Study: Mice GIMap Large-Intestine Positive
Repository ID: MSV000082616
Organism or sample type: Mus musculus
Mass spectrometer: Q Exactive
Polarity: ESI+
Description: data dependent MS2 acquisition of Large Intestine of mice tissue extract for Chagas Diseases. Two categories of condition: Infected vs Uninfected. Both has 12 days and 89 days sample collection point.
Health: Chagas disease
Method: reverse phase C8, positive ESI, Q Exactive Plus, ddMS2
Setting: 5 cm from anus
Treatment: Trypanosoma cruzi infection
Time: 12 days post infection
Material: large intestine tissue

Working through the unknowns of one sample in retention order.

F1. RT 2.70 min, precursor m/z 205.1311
72.0808	2
72.9372	4
113.9638	13
118.0650	1
131.9744	1
146.0603	3
154.9901	2
178.1203	49 C9H17NNaO+ (HCN lost)
188.0705	3
205.1313	100 precursor
Which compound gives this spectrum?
Ion formula probably C10H18N2NaO+.

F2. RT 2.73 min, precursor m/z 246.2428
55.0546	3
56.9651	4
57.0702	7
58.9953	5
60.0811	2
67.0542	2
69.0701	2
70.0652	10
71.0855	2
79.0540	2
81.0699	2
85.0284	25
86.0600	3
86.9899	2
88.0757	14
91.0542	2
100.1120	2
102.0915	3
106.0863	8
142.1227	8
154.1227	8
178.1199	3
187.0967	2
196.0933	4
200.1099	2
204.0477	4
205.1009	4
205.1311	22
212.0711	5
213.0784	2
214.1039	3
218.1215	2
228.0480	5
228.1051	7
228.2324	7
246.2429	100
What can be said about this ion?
Ion formula C14H32NO2+; adduct and structure open.

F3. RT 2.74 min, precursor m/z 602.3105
55.0546	20 C4H7+
58.9953	19 C2H3S+
67.0545	10 C5H7+
69.0699	8 C5H9+
70.0653	45 C4H8N+
71.0856	15 C5H11+
72.0809	8 C4H10N+
76.0216	100 C2H6NS+
79.0545	9 C6H7+
81.0700	14 C6H9+
83.0855	13 C6H11+
84.0445	22 C4H6NO+
84.0808	15 C5H10N+
86.0964	25 C5H12N+
91.0543	11 C7H7+
95.0856	9 C7H11+
97.1013	19 C7H13+
99.0805	8 C6H11O+
107.0859	9 C8H11+
110.0715	20 C5H8N3+
116.0165	27 C4H6NOS+
120.0810	18 C8H10N+
125.0962	16 C8H13O+
129.1023	11 C6H13N2O+
130.0499	21 C5H8NO3+
142.0320	16 C6H8NOS+
144.0114	16 C5H6NO2S+
162.0221	44 C5H8NO3S+
179.0485	78
233.0591	14
277.2167	33 C18H29O2+
295.2268	22 C18H31O3+
308.0914	27
370.2414	18 C20H36NO3S+
455.2570	15 C23H39N2O5S+
473.2685	25 C23H41N2O6S+
Annotation?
Likely formula C28H47N3O9S ([M+H]+, ion C28H48N3O9S+). Class: Carboxylic acids and derivatives.

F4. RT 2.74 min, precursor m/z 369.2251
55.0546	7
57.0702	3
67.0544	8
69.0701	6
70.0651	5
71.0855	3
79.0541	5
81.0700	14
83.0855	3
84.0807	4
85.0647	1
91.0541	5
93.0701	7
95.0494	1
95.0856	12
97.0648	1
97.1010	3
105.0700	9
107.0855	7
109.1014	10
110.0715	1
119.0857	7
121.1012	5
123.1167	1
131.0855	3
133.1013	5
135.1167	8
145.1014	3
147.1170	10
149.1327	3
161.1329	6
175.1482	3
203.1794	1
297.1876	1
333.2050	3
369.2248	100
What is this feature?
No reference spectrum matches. No confident formula. Mass differences fit 2 H2O to 333.2050. Low-mass fragments fit 161.1329 C12H17+, 149.1327 C11H17+, 147.1170 C11H15+, 145.1014 C11H13+, 135.1167 C10H15+, 133.1013 C10H13+, 131.0855 C10H11+, 123.1167 C9H15+, 121.1012 C9H13+, 119.0857 C9H11+, 110.0715 C5H8N3+, 109.1014 C8H13+, 107.0855 C8H11+, 105.0700 C8H9+, 97.1010 C7H13+, 97.0648 C6H9O+, 95.0856 C7H11+, 95.0494 C6H7O+, 93.0701 C7H9+, 91.0541 C7H7+, 85.0647 C5H9O+, 84.0807 C5H10N+, 83.0855 C6H11+, 81.0700 C6H9+, 79.0541 C6H7+, 71.0855 C5H11+, 70.0651 C4H8N+, 69.0701 C5H9+, 67.0544 C5H7+, 57.0702 C4H9+, 55.0546 C4H7+. Often a marker: 91.0541 (benzyl or tropylium), 84.0807 (lysine or pipecolate immonium), 70.0651 (proline immonium); isomers are possible.

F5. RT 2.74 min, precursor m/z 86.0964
53.0025	1
56.0498	1 C3H6N+ (C2H6 lost)
57.0577	2
58.0655	4 C3H8N+ (C2H4 lost)
68.0497	2
69.0337	7
69.0700	15 C5H9+ (NH3 lost)
86.0965	100 precursor
Identity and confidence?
Likely formula C5H11N ([M+H]+, ion C5H12N+).
Chance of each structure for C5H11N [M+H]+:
- pentan-2-imine, CCCC(C)=N 6%
- Piperidine, C1CCNCC1 6%
- other 88%

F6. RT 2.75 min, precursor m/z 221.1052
55.0546	17 C4H7+
56.9652	78
67.0543	35 C5H7+
69.0699	18 C5H9+
79.0543	34 C6H7+
81.0700	43 C6H9+
84.0808	15 C5H10N+
91.0541	41 C7H7+
93.0700	45 C7H9+
95.0493	16 C6H7O+
95.0855	34 C7H11+
105.0700	50 C8H9+
107.0492	24 C7H7O+
107.0854	27 C8H11+
109.1012	25 C8H13+
112.1120	36 C7H14N+
117.0701	21 C9H9+
119.0852	37 C9H11+
121.0650	15 C8H9O+
121.1014	20 C9H13+
129.1387	18 C7H17N2+ (C3HKO lost)
133.1010	30 C10H13+ (H5KN2O lost)
143.0859	15
147.1168	16
154.9874	17
157.1014	20
161.0958	23
161.1322	40
163.9926	37
175.1120	15
175.1485	16
177.9901	100
186.9954	33
201.0073	16
203.1069	24
203.1432	30
What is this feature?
Ion formula C10H18KN2O+; adduct and structure open. Another ion of the same compound would help confirm this.

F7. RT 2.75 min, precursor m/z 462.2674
55.0546	7 C4H7+
67.0544	7 C5H7+
79.0542	7 C6H7+
81.0699	12 C6H9+
91.0542	7 C7H7+
93.0699	11 C7H9+
95.0855	11 C7H11+
105.0699	14 C8H9+
107.0855	13 C8H11+
108.0114	5 C2H6NO2S+
109.1012	6 C8H13+
119.0856	12 C9H11+
121.1012	6 C9H13+
126.0219	70 C2H8NO3S+
131.0856	10 C10H11+
133.1012	11 C10H13+
143.0855	8 C11H11+
145.1011	13 C11H13+
147.1168	7 C11H15+
157.1012	13 C12H13+
159.1169	14 C12H15+
169.1010	6 C13H13+
171.1168	9 C13H15+
183.1169	8 C14H15+
185.1325	10 C14H17+
199.1482	12 C15H19+
208.0638	12 C7H14NO4S+
209.1325	16 C16H17+
211.1481	5 C16H19+
213.1638	10 C16H21+
227.1433	12 C16H19O+
227.1789	9 C17H23+
319.2419	19 C24H31+
337.2525	47 C24H33O+
390.2545	21
462.2690	100 precursor
What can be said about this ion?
Ion formula probably C26H40NO4S+.

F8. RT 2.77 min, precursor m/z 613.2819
55.0547	8 C4H7+
70.0653	14 C4H8N+
81.0699	12 C6H9+
84.0809	12 C5H10N+
86.0964	10 C5H12N+
93.0700	8 C7H9+
95.0857	10 C7H11+
105.0701	12 C8H9+
107.0856	11 C8H11+
110.0714	8
119.0857	12 C9H11+
121.1010	7 C9H13+
126.0220	80 C2H8NO3S+
131.0858	10 C10H11+
133.1013	10 C10H13+
143.0852	7 C11H11+
145.1014	12 C11H13+
157.1014	16 C12H13+
159.1168	16 C12H15+
169.1013	7 C13H13+
171.1168	7 C13H15+
183.1174	9 C14H15+
185.1326	11 C14H17+
199.1480	18 C15H19+
208.0642	15 C7H14NO4S+
209.1326	28
211.1475	7 C16H19+
213.1632	11 C16H21+
227.1431	21 C16H19O+
227.1788	11 C17H23+
319.2421	22
337.2526	44
462.2672	100
480.2776	50
498.2886	36
516.3002	14 C26H46NO7S+ (H3NO3S lost)
What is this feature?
Ion formula C26H49N2O10S2+; adduct and structure open. Class: Steroids and steroid derivatives.

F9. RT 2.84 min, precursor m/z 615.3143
70.0651	3
86.0958	2
126.0220	3
146.0576	11 C7H9NNaO+
147.0655	3
184.0733	3
188.0683	6 C9H11NNaO2+
190.0841	7 C9H13NNaO2+
202.0840	69 C10H13NNaO2+
281.1626	3
313.1523	100 C16H22N2NaO3+
325.1523	38 C17H22N2NaO3+
462.2670	2
464.2697	4
490.2298	5 C26H33N3NaO5+
496.1516	2
497.1604	4
556.1713	4
615.3147	33 precursor
What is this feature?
[M+Na]+ of C33H44N4O6, probably Urobilinogen, CCC1=C(C)C(Cc2[nH]c(Cc3[nH]c(CC4NC(=O)C(C)=C4CC)c(C)c3CCC(=O)O)c(CCC(=O)O)c2C)NC1=O.
Chance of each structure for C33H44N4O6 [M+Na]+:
- Urobilinogen, CCC1=C(C)C(Cc2[nH]c(Cc3[nH]c(CC4NC(=O)C(C)=C4CC)c(C)c3CCC(=O)O)c(CCC(=O)O)c2C)NC1=O 73%
- CCC1=C(C)C(Cc2[nH]c(Cc3[nH]c(CC4NC(=O)C(CC)=C4C)c(C)c3CCC(=O)O)c(CCC(=O)O)c2C)NC1=O 8%
- other 19%

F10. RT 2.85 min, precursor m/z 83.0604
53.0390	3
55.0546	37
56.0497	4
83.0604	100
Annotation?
Likely formula C4H6N2 ([M+H]+, ion C4H7N2+).

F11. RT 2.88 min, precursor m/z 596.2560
55.0546	7 C4H7+
81.0699	9 C6H9+
91.0542	6 C7H7+
93.0700	7 C7H9+
95.0855	8 C7H11+
105.0699	10 C8H9+
107.0855	9 C8H11+
119.0855	9 C9H11+
124.0758	12 C7H10NO+
126.0220	60 C2H8NO3S+
131.0855	7 C10H11+
133.1013	9 C10H13+
138.0913	7 C8H12NO+
143.0855	7 C11H11+
145.1012	9 C11H13+
147.1169	5 C11H15+
157.1012	12 C12H13+
159.1170	10 C12H15+
171.1169	8 C13H15+
180.1020	100 C10H14NO2+
181.1054	41
183.1172	6 C14H15+
185.1326	8 C14H17+
199.1480	13 C15H19+
208.0639	11 C7H14NO4S+
209.1326	18 C16H17+
211.1484	6 C16H19+
213.1638	10 C16H21+
227.1432	11 C16H19O+
227.1786	6 C17H23+
303.1704	20
304.1735	22 C18H26NOS+
319.2422	17 C24H31+
337.2522	37 C24H33O+
462.2672	87
480.2770	11
Annotation?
Tentatively 3-Sulfocholyltaurine, CC(CCC(=O)NCCS(=O)(=O)O)C1CCC2C3C(O)CC4CC(OS(=O)(=O)O)CCC4(C)C3CC(O)C12C or a related isomer (C26H45NO10S2, [M+H]+). Class: Steroids and steroid derivatives.
Chance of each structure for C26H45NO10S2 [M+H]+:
- 3-Sulfocholyltaurine, CC(CCC(=O)NCCS(=O)(=O)O)C1CCC2C3C(O)CC4CC(OS(=O)(=O)O)CCC4(C)C3CC(O)C12C 16%
- CC(CCC(=O)NCCS(=O)(=O)O)C1CCC2C3C(OS(=O)(=O)O)CC4CC(O)CCC4(C)C3CC(O)C12C 10%
- CC(CCC(=O)NCCS(=O)(=O)O)C1CCC2C3C(OS(=O)(=O)O)C(O)C4CC(O)CCC4(C)C3CCC12C 4%
- other 70%

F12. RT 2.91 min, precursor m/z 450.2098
55.0546	6 C4H7+
56.0498	5 C3H6N+
57.0702	13 C4H9+
65.0388	4
67.0544	8 C5H7+
69.0701	5 C5H9+
70.0651	3
71.0730	19
71.0857	6 C5H11+
74.0965	12 C4H12N+
81.0699	8 C6H9+
83.0490	5 C5H7O+
85.1011	3
86.0964	100 C5H12N+
91.0544	5 C7H7+
93.0696	4
95.0855	9 C7H11+
98.9843	9
104.1070	7 C5H14NO+
105.0699	25 C8H9+
109.1012	4 C8H13+
119.0855	7 C9H11+
124.9999	30
133.1010	9 C10H13+
136.9999	4
163.0155	27
181.0260	4
184.0732	13 C10H11NNaO+
188.1436	10 C13H18N+
206.1537	5 C13H20NO+
309.2423	11 C19H33O3+
330.1694	5 C19H24NO4+
377.2639	6
390.1886	24 C19H29NNaO6+ (C2H4O2 lost)
391.2227	7
450.2091	71 precursor
What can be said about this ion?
Ion formula probably C21H33NNaO8+.

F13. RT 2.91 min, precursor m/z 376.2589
57.0702	31 C4H9+
125.0709	4 C6H9N2O+
126.0549	4 C6H8NO2+
191.1179	1
208.1444	2 C11H18N3O+
209.1284	10 C11H17N2O2+
210.1123	1
218.1287	4 C12H16N3O+
219.1128	2 C12H15N2O2+
260.1516	1
275.1753	7 C16H23N2O2+
292.2019	8 C16H26N3O2+ (C5H8O lost)
293.1858	7 C16H25N2O3+ (C5H9N lost)
302.1860	15 C17H24N3O2+ (C4H10O lost)
358.2477	1
376.2590	100 precursor
Annotation?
[M+H]+ of C21H33N3O3, probably CC(C)(C)C(=O)Nc1cc(NC(=O)C(C)(C)C)cc(NC(=O)C(C)(C)C)c1.
Chance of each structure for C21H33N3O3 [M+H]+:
- CC(C)(C)C(=O)Nc1cc(NC(=O)C(C)(C)C)cc(NC(=O)C(C)(C)C)c1 75%
- other 25%

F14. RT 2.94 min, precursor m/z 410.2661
55.0546	11 C4H7+
56.0498	7 C3H6N+
57.0702	5 C4H9+
58.0654	7 C3H8N+
67.0544	6 C5H7+
69.0700	12 C5H9+
70.0652	6 C4H8N+
72.0808	13 C4H10N+
74.0600	2
81.0698	5 C6H9+
83.0855	8 C6H11+
84.0808	32 C5H10N+
95.0854	4 C7H11+
97.1012	4 C7H13+
98.0964	4
98.9841	6 H4O4P+
112.1120	10 C7H14N+
142.0267	2
155.0103	8 C3H8O5P+
238.2529	100 C16H32N+
256.2634	52 C16H34NO+
322.3104	6
336.2290	6 C16H35NO4P+ (C3H6O2 lost)
336.3259	6
367.2234	2
392.2559	39 C19H39NO5P+ (H2O lost)
393.3847	7
410.2664	64 precursor
Identity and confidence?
Likely the lipid LPE O-14:1 (C19H40NO6P, [M+H]+).

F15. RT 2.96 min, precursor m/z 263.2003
55.0545	24 C4H7+
67.0543	28 C5H7+
69.0699	16 C5H9+
79.0542	52 C6H7+
81.0698	35 C6H9+
91.0541	58 C7H7+
93.0698	73 C7H9+
95.0854	17 C7H11+
105.0698	63 C8H9+
107.0854	27 C8H11+
109.1010	9 C8H13+
117.0698	16 C9H9+
119.0854	65 C9H11+
121.1011	18 C9H13+
129.0697	10 C10H9+
131.0855	21 C10H11+
133.1011	49 C10H13+
135.1168	11 C10H15+
143.0856	8 C11H11+
145.1011	8 C11H13+
147.0803	10 C10H11O+
147.1167	27 C11H15+
149.1322	11 C11H17+
157.1012	8
161.0959	21 C11H13O+
161.1322	21 C12H17+
163.1478	8 C12H19+
171.1165	9
175.1117	16 C12H15O+ (C5H12O lost)
179.1064	17 C11H15O2+ (C6H12 lost)
193.1222	17 C12H17O2+ (C5H10 lost)
203.1793	16 C15H23+ (C2H4O2 lost)
207.1379	12 C13H19O2+ (C4H8 lost)
227.1794	10 C17H23+ (2 H2O lost)
245.1900	21 C17H25O+ (H2O lost)
263.2004	100 precursor
Identity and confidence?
A weak lead: FA 17:3;O, C17H28O3, [M+H-H2O]+.

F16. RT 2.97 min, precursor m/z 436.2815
55.0546	14 C4H7+
56.0498	9 C3H6N+
57.0702	8 C4H9+
58.0654	6 C3H8N+
67.0544	21 C5H7+
69.0700	16 C5H9+
70.0651	11 C4H8N+
71.0855	4 C5H11+
79.0543	6 C6H7+
81.0699	22 C6H9+
82.0651	6 C5H8N+
83.0854	7 C6H11+
84.0808	26 C5H10N+
85.0285	2
93.0699	4 C7H9+
95.0856	18 C7H11+
96.0807	2
98.0965	4 C6H12N+
98.9842	21 H4O4P+
107.0855	2
109.1011	7 C8H13+
110.0965	2
142.0267	2
155.0104	20 C3H8O5P+
173.0213	4 C3H10O6P+
198.0531	2
264.2686	88 C18H34N+
282.2793	75 C18H36NO+
362.2458	8 C18H37NO4P+ (C3H6O2 lost)
393.2393	10 C19H38O6P+ (C2H5N lost)
418.2717	51 C21H41NO5P+ (H2O lost)
436.2821	100 precursor
Identity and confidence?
Likely the lipid LPE O-16:2 (C21H42NO6P, [M+H]+).
